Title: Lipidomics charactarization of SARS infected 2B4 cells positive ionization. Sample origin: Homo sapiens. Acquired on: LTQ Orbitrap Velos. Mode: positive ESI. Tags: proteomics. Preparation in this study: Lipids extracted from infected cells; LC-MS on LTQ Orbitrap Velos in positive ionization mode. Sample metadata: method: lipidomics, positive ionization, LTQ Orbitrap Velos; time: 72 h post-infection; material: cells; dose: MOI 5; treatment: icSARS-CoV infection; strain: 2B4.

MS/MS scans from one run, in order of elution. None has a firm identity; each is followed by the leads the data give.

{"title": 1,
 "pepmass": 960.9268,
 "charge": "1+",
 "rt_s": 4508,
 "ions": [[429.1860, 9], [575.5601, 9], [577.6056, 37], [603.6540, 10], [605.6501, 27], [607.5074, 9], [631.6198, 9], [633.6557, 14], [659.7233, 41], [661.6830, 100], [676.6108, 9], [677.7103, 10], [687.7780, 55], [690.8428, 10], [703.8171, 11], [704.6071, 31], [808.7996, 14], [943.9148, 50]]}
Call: Best ion formula, uncertain: C62H122NO5+.

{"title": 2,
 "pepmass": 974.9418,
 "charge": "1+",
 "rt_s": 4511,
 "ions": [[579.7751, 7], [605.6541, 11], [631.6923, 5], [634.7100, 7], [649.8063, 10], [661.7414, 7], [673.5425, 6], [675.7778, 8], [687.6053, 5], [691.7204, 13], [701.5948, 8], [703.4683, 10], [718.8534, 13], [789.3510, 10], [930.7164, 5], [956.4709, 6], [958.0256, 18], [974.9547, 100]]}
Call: Best ion formula, uncertain: C63H124NO5+. This scan alone may not settle the call.

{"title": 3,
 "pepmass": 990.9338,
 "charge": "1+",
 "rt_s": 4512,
 "ions": [[577.5306, 31], [579.5354, 14], [605.5711, 88], [607.6106, 6], [633.5888, 4], [661.6615, 8], [663.6590, 14, "C44H87O3+"], [689.6766, 100, "C46H89O3+"], [691.6730, 80], [717.6929, 49], [973.9714, 14]]}
Call: Composition C63H124NO6+; not identified further. Likely class: Glycerolipids. This scan alone may not settle the call. (p = 0.91)
